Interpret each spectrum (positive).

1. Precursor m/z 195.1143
strong (>30%): 195.1140 [precursor] 89.0595
medium (5-30%): 125.0360 [C3H10O3P+ loss of C5H10] 139.0514 [C4H12O3P+ loss of C4H8] 69.0698 [C5H9+] 57.0699 [C4H9+] 121.0409 133.0856 153.0671 [C5H14O3P+ loss of C3H6] 71.0854 [C5H11+]
weak (<5%): 55.0543 [C4H7+] 81.0697 [C6H9+] 137.0361 [C4H10O3P+ loss of C4H10] 123.0205 [C3H8O3P+ loss of C5H12] 79.0540 [C6H7+] 83.0854 [C6H11+] 81.0331 107.0851 [C8H11+ loss of H9O3P] 67.0542 [C5H7+] 93.0697 [C7H9+] 64.9787 177.1027 65.9018 51.9400 57.0677
Annotation: The ion is C8H20O3P+. This scan alone may not settle the call. Observed at 5.4 min.

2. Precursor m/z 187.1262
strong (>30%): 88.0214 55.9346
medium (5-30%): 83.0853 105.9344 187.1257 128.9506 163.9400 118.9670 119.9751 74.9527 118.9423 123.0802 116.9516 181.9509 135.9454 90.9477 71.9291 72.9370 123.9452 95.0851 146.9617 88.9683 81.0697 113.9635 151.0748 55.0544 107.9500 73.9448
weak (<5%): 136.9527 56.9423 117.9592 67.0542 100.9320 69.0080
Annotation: The ion is C9H19N2S+. This scan alone may not settle the call. Some main peaks are unassigned, so the spectrum may be mixed. Observed at 5.4 min.

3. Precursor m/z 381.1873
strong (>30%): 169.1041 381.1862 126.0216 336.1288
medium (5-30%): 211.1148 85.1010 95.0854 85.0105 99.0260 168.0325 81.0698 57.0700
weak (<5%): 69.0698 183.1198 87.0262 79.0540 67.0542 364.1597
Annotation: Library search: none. Candidate ion formulas, none certain: C16H33N2O4S2+ (score 0.89, explains 97%). Top candidate: [M+H]+ of C16H32N2O4S2. Assuming C16H33N2O4S2+: main product ions: 364.1597 C16H30NO4S2+, 336.1288 C14H26NO4S2+, 211.1148 C12H19OS+, 183.1198 C11H19S+, 169.1041 C10H17S+, 168.0325 C4H10NO4S+, 126.0216 C2H8NO3S+, 99.0260 C5H7S+, 95.0854 C7H11+, 87.0262 C4H7S+, 85.1010 C6H13+, 85.0105 C4H5S+, 81.0698 C6H9+, 79.0540 C6H7+, 69.0698 C5H9+, 67.0542 C5H7+, 57.0700 C4H9+. Precursor loses C2H7N to 336.1288. Observed at 5.4 min.

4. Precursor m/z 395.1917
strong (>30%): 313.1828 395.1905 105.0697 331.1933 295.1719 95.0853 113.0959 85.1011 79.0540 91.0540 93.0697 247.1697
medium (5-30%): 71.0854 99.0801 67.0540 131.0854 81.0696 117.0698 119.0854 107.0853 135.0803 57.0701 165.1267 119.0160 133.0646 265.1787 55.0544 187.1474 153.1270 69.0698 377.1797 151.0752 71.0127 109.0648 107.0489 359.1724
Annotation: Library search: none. Candidate ion formulas, none certain: C24H25F2N2O+ (score 0.88, explains 95%). Top candidate: [M+H]+ of C24H24F2N2O. Assuming C24H25F2N2O+: fragments: 187.1474 C14H19+, 165.1267 C11H17O+, 153.1270 C10H17O+, 135.0803 C9H11O+, 133.0646 C9H9O+, 131.0854 C10H11+, 119.0854 C9H11+, 117.0698 C9H9+, 113.0959 C7H13O+, 109.0648 C7H9O+, 107.0853 C8H11+, 107.0489 C7H7O+, 105.0697 C8H9+, 99.0801 C6H11O+, 95.0853 C7H11+, 93.0697 C7H9+, 91.0540 C7H7+, 85.1011 C6H13+, 81.0696 C6H9+, 79.0540 C6H7+, 71.0854 C5H11+, 69.0698 C5H9+, 67.0540 C5H7+, 57.0701 C4H9+, 55.0544 C4H7+. Precursor loses H2O to 377.1797. Observed at 5.4 min.

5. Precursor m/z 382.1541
strong (>30%): 182.0491 [C6H8N5S+] 382.1531 [precursor] 250.1115 [C11H16N5S+ (piece *n1cnc2c(NCC=C(C)C)nc(SC)nc21)]
medium (5-30%): 194.0490 [C7H8N5S+] 69.0698 [C5H9+ (piece *CC=C(C)C)] 134.0458 [C5H4N5+] 165.0231 [C6H5N4S+]
Annotation: Likely CSc1nc(NCC=C(C)C)c2ncn(C3OC(CO)C(O)C3O)c2n1 (C16H23N5O4S, [M+H]+). Likely class: Purine nucleosides. Observed at 5.5 min.
Chance of each structure for C16H23N5O4S [M+H]+: 0.78 CSc1nc(NCC=C(C)C)c2ncn(C3OC(CO)C(O)C3O)c2n1; 0.22 something else

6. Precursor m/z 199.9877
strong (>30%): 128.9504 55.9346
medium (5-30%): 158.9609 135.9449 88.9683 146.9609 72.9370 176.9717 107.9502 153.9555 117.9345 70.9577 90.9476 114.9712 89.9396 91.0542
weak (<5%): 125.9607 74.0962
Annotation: Likely inorganic or metal-containing ion. Observed at 5.5 min.

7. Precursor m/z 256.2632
strong (>30%): 256.2628 [precursor]
medium (5-30%): 88.0755 [C4H10NO+] 57.0701 [C4H9+] 102.0911 [C5H12NO+]
weak (<5%): 74.0598 [C3H8NO+] 151.9125 71.0855 [C5H11+] 91.9249 196.9920 101.0313 79.0985 69.0698 [C5H9+] 164.9951
Annotation: Tentatively Palmitamide, CCCCCCCCCCCCCCCC(N)=O or a related isomer (C16H33NO, [M+H]+). Likely class: Fatty Acyls. Observed at 5.5 min.
Chance of each structure for C16H33NO [M+H]+: 0.59 Palmitamide, CCCCCCCCCCCCCCCC(N)=O; 0.41 something else

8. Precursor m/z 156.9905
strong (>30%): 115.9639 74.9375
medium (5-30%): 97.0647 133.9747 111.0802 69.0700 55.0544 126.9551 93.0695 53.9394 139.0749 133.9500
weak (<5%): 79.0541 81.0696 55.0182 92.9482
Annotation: Likely inorganic or metal-containing ion. Observed at 5.5 min.

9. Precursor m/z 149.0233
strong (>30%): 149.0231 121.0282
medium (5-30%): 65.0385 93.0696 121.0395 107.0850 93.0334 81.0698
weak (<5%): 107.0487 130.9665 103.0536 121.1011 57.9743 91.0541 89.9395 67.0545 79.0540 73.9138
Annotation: The ion is C8H5O3+. Observed at 5.6 min.

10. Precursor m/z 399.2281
strong (>30%): 168.1015 [C9H14NO2+] 399.2268 [precursor] 108.0804 [C7H10N+] 107.0488 [C7H7O+] 293.1844 [C16H25N2O3+]
medium (5-30%): 274.1427 [C16H20NO3+] 214.1220 [C14H16NO+] 150.0910 [C9H12NO+] 255.1948 [C15H27O3+] 111.0437 [C6H7O2+] 55.0544 [C4H7+] 129.0543 [C6H9O3+] 71.0855 [C5H11+] 83.0857 [C6H11+] 101.0595 [C5H9O2+] 381.3154 126.0911 [C7H12NO+] 85.1012 [C6H13+] 275.1747 [C16H23N2O2+] 180.1015 [C10H14NO2+] 349.4263 291.7513 382.2893 281.8047 361.3109 363.7588 70.9075
Annotation: Likely formula C23H30N2O4 ([M+H]+, ion C23H31N2O4+). Observed at 5.6 min.

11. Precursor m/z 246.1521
strong (>30%): 246.1517 [precursor] 229.1253 [C12H21O2S+ loss of NH3] 142.1588 [C9H20N+] 81.0698 [C6H9+] 87.0262 [C4H7S+] 58.9951 [C2H3S+] 69.0698 [C5H9+]
medium (5-30%): 200.1465 [C11H22NS+ loss of CH2O2] 67.0542 [C5H7+] 86.9897 [C3H3OS+] 55.0544 [C4H7+] 101.0418 [C5H9S+] 76.0215 [C2H6NS+] 83.0854 [C6H11+] 105.0002 [C3H5O2S+] 57.0701 [C4H9+ (piece *CCCC)] 123.1169 [C9H15+] 55.0180 [C3H3O+] 157.1043 [C9H17S+ loss of C3H7NO2] 176.9718 116.0526 [C5H10NS+] 88.0394 [C3H6NO2+]
weak (<5%): 79.0544 [C6H7+] 201.9400
Annotation: Likely 2-octyl-1,3-thiazolidine-4-carboxylic acid, CCCCCCCCC1NC(C(=O)O)CS1 (C12H23NO2S, [M+H]+). Likely class: Carboxylic acids and derivatives. Observed at 5.7 min.
Chance of each structure for C12H23NO2S [M+H]+: 0.70 2-octyl-1,3-thiazolidine-4-carboxylic acid, CCCCCCCCC1NC(C(=O)O)CS1; 0.30 something else

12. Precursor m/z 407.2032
strong (>30%): 407.2026 [precursor] 126.0217 [C2H8NO3S+] 69.0699 [C5H9+] 195.1199 [C12H19S+]
medium (5-30%): 252.0351 [C8H14NO4S2+] 362.1449 [C16H28NO4S2+ loss of C2H7N] 85.0105 [C4H5S+] 97.0105 [C5H5S+] 127.0212 [C6H7OS+] 93.0698 [C7H9+] 95.0853 [C7H11+] 81.0697 [C6H9+] 111.1165 [C8H15+] 161.1323 [C12H17+] 55.0543 [C4H7+] 67.0541 [C5H7+] 79.0540 [C6H7+] 237.1297 [C14H21OS+] 107.0854 [C8H11+] 105.0695 [C8H9+] 87.0260 [C4H7S+] 91.0542 [C7H7+] 119.0857 [C9H11+] 111.0260 [C6H7S+] 133.1009 [C10H13+] 209.1354 [C13H21S+] 205.1589 [C14H21O+] 371.2582 71.0852 [C5H11+] 135.1165 [C10H15+] 121.1007 [C9H13+]
weak (<5%): 139.0570 [C8H11S+] 163.1470 [C12H19+] 99.0258 [C5H7S+] 389.9840 57.0699 [C4H9+]
Annotation: Likely formula C18H34N2O4S2 ([M+H]+, ion C18H35N2O4S2+). This scan alone may not settle the call. Observed at 5.7 min.

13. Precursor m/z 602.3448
strong (>30%): 184.0730 [C5H15NO4P+] 104.1068 [C5H14NO+] 602.3439 [precursor] 86.0962 [C5H12N+] 124.9996 [C2H6O4P+]
medium (5-30%): 60.0809 [C3H10N+]
weak (<5%): 415.4227 584.3261
Annotation: Probably PC 22:4;O, C30H52NO9P, as [M+H]+. Observed at 5.8 min.

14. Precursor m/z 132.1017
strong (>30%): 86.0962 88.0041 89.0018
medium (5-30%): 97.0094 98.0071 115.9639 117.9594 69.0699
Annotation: Likely formula C6H13NO2 ([M+H]+, ion C6H14NO2+). Some main peaks are unassigned, so the spectrum may be mixed. Observed at 5.8 min.

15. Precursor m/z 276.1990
strong (>30%): 259.1721 [C14H27O2S+ loss of NH3] 163.1477 [C12H19+]
medium (5-30%): 61.0108 [C2H5S+] 181.1582 [C12H21O+ loss of C2H9NOS] 83.0854 [C6H11+] 69.0698 [C5H9+] 81.0697 [C6H9+] 107.0854 [C8H11+] 55.0544 [C4H7+] 97.1009 [C7H13+] 121.1009 [C9H13+] 95.0854 [C7H11+] 199.1690 [C12H23O2+ loss of C2H7NS] 97.0647 [C6H9O+] 57.0700 [C4H9+] 93.0698 [C7H9+] 125.0958 [C8H13O+] 111.0804 [C7H11O+] 276.1985 [precursor]
weak (<5%): 71.0855 [C5H11+] 67.0542 [C5H7+] 79.0541 [C6H7+]
Annotation: Ion formula probably C14H30NO2S+. This scan alone may not settle the call. Observed at 5.8 min.
Chance of each structure for C14H26O2S [M+NH4]+: 0.10 CCCCCCCCCC1CC(=O)OCCS1 (in silico); 0.90 something else

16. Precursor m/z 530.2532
strong (>30%): 530.2521 [precursor] 222.1848 [C14H24NO+]
medium (5-30%): 145.0605 [C5H9N2O3+] 84.0442 [C4H6NO+] 70.0285 [C3H4NO+] 401.2094 [C19H33N2O5S+] 308.1666 [C17H26NO2S+] 139.0208 [C7H7OS+] 130.0494 [C5H8NO3+] 280.1718 [C16H26NOS+] 67.0541 [C5H7+] 441.7200 81.0697 [C6H9+] 57.0700 [C4H9+] 65.9377
Annotation: Ion formula probably C24H40N3O8S+. This ion alone may not settle the call. Observed at 5.9 min.

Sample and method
Sample origin: Mus musculus
MS platform: Q Exactive
Title: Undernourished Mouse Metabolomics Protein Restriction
